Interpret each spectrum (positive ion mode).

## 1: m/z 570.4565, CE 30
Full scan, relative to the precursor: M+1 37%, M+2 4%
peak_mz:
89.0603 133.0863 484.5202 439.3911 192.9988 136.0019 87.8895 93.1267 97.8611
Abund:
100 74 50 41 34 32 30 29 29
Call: Ion formula C29H64NO9+; adduct and structure open. This scan alone may not settle the call. Eluted at 2.0 min.

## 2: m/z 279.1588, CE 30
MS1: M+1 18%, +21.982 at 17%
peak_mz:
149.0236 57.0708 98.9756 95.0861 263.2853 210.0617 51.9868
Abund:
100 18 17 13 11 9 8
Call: Tentatively Dibutyl phthalate, CCCCOC(=O)c1ccccc1C(=O)OCCCC or a related isomer (C16H22O4, [M+H]+). Confidence 0.56. Eluted at 2.1 min.
Possible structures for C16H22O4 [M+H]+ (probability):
- Dibutyl phthalate, CCCCOC(=O)c1ccccc1C(=O)OCCCC: 0.56
- Diisobutyl phthalate, CC(C)COC(=O)c1ccccc1C(=O)OCC(C)C: 0.09
- MEHP, CCCCC(CC)COC(=O)c1ccccc1C(=O)O: 0.03
- other: 0.32
Annotated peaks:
- 57.0708 C4H9+
- 95.0861 C7H11+
- 149.0236 C8H5O3+

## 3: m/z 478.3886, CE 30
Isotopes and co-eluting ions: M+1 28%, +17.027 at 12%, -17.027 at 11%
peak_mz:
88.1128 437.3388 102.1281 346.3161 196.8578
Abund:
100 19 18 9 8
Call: Ion formula probably C29H52NO4+. Confidence 0.81. Eluted at 2.1 min.
Annotated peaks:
- 88.1128 C5H14N+
- 102.1281 C6H16N+

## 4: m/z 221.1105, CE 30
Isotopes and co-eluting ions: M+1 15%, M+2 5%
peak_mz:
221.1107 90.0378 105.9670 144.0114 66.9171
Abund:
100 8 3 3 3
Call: Likely Xylazine, Cc1cccc(C)c1NC1=NCCCS1 (C12H16N2S, [M+H]+). Eluted at 1.9 min.

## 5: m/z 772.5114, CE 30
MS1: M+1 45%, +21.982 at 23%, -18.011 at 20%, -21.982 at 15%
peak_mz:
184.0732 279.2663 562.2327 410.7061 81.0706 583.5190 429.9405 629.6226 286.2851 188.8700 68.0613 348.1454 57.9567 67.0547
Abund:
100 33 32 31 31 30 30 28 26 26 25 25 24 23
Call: Tentatively the lipid PS 35:3 (C41H74NO10P, [M+H]+). Eluted at 2.1 min.

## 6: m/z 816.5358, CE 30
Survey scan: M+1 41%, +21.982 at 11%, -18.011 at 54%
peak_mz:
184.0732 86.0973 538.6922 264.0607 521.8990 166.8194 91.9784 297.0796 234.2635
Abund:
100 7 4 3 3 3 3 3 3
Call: Ion formula probably C43H79NO11P+. Confidence 0.59. Eluted at 2.1 min.
Annotated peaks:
- 86.0973 C5H12N+
- 184.0732 C5H15NO4P+

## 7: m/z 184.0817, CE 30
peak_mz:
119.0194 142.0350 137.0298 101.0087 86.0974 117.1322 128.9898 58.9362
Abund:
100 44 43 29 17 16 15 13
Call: Likely magnesium adduct ion: MgC7H14NO3+. Confidence 0.67. Eluted at 2.1 min.

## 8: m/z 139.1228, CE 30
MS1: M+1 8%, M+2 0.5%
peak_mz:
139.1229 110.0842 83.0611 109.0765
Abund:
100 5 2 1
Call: Likely formula C8H14N2 ([M+H]+, ion C8H15N2+). Confidence 0.81. Eluted at 2.1 min.
Annotated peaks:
- 83.0611 C4H7N2+ (C4H8 lost)
- 109.0765 C6H9N2+ (C2H6 lost)
- 139.1229 precursor

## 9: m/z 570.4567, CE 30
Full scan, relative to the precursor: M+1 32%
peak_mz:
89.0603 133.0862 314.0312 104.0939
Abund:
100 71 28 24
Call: Ion formula probably C29H64NO9+. Confidence 0.64. Eluted at 2.1 min.
Annotated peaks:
- 89.0603 C4H9O2+
- 133.0862 C6H13O3+

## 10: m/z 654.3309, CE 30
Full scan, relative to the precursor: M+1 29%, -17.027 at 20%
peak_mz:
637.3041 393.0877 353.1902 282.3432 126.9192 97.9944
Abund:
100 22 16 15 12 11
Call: Tentative formulas, best first: C43H45FN3S+ (score 0.28, explains 75%). Eluted at 2.1 min.

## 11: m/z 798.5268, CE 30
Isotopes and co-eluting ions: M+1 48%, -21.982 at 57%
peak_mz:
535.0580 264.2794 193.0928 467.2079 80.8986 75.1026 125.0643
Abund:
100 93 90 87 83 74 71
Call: Ion formula probably C43H77NO10P+. This scan alone may not settle the call. Some main peaks are unassigned, so the spectrum may be mixed. Eluted at 2.0 min.

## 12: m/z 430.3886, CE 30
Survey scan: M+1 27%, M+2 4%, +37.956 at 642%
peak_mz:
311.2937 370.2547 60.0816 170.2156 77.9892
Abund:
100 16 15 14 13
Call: Ion formula probably C25H52NO4+. This scan alone may not settle the call. Eluted at 2.0 min.

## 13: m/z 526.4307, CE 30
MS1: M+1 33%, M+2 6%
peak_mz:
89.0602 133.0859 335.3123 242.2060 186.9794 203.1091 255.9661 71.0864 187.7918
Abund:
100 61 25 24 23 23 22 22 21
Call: Ion formula probably C27H60NO8+. Confidence 0.55. Eluted at 2.0 min.
Possible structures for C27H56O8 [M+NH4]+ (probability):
- CCCCCCCCOCCOCCOCCOCCOCCOCCOCCOCCCCC: 0.11
- CCCCCCCCCCCCCOCCOCCOCCOCCOCCOCCOCCO: 0.05
- CCCCCCCCOCCOCCOCCOCCOCCOCCOCCOCC(C)CC: 0.04
- other: 0.80
Annotated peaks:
- 71.0864 C5H11+

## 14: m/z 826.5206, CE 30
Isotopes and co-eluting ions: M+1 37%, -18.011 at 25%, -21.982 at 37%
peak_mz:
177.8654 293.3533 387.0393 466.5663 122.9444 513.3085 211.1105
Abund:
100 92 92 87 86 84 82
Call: Ion formula probably C44H77NO11P+. This ion alone may not settle the call. Eluted at 2.0 min.

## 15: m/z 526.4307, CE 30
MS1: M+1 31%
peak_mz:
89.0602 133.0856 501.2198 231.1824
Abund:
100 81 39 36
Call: Ion formula probably C27H60NO8+. This scan alone may not settle the call. Confidence 0.70. Eluted at 2.1 min.
Possible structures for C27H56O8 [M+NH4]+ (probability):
- CCCCCCCCCCCCCOCCOCCOCCOCCOCCOCCOCCO: 0.27
- other: 0.73

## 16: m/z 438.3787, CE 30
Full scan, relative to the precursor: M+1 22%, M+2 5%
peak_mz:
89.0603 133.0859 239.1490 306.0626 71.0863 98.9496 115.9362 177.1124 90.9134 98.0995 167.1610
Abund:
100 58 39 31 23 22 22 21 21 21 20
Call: Ion formula probably C23H52NO6+. Confidence 0.59. Eluted at 1.9 min.
Possible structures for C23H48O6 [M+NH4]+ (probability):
- 2-[2-[2-[2-(2-tridecoxyethoxy)ethoxy]ethoxy]ethoxy]ethanol, CCCCCCCCCCCCCOCCOCCOCCOCCOCCO: 0.17
- other: 0.83
Annotated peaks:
- 71.0863 C5H11+
- 239.1490 C10H23O6+

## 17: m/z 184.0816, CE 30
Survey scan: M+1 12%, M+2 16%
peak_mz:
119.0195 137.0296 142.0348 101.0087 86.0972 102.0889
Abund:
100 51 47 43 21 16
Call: Likely magnesium adduct ion: MgC7H14NO3+. Confidence 0.67. Eluted at 1.9 min.

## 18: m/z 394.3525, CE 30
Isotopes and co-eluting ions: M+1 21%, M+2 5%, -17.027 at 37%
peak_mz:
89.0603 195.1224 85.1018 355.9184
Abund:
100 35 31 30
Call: Ion formula probably C21H48NO5+. Confidence 0.53. Eluted at 1.9 min.
Possible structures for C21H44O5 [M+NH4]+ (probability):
- 2-[2-[2-(2-tridecoxyethoxy)ethoxy]ethoxy]ethanol, CCCCCCCCCCCCCOCCOCCOCCOCCO: 0.35
- other: 0.65
Annotated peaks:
- 85.1018 C6H13+

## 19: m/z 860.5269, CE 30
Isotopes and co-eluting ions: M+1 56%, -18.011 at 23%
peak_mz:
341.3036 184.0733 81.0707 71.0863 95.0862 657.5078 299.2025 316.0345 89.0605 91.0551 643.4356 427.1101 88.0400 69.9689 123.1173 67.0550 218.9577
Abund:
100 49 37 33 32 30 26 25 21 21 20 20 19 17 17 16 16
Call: Ion formula probably C44H79NO13P+. Confidence 0.74. Eluted at 1.9 min.
Annotated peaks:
- 67.0550 C5H7+
- 71.0863 C5H11+
- 81.0707 C6H9+
- 88.0400 C3H6NO2+
- 91.0551 C7H7+
- 95.0862 C7H11+
- 123.1173 C9H15+
- 184.0733 C5H15NO4P+
- 299.2025 C20H27O2+
- 316.0345 C12H13O8P+•
- 427.1101 C26H20O4P+
- 643.4356 C35H64O8P+
- 657.5078 C34H74O9P+

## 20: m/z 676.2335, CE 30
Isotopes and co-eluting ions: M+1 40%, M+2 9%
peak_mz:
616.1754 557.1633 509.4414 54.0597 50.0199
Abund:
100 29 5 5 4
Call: Tentative formulas, best first: C43H34NO7+ (score 0.25, explains 70%). Eluted at 2.1 min.

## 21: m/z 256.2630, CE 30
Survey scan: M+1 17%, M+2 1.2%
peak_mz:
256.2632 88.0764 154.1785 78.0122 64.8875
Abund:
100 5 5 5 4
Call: Ion formula C16H34NO+; adduct and structure open. Eluted at 1.9 min.

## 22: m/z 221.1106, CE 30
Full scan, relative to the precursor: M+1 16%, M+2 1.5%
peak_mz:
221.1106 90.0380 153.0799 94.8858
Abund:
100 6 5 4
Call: Likely Xylazine, Cc1cccc(C)c1NC1=NCCCS1 (C12H16N2S, [M+H]+). Eluted at 2.0 min.

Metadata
Sample origin: Homo sapiens
Instrument: Thermo Q Exactive Orbitrap
Clinical group: maple syrup urine disease
Method: reversed-phase C18, positive mode
Extract: methanol
Material: whole blood
Run details: sample source: Whole blood; disease state: MSUD
Title: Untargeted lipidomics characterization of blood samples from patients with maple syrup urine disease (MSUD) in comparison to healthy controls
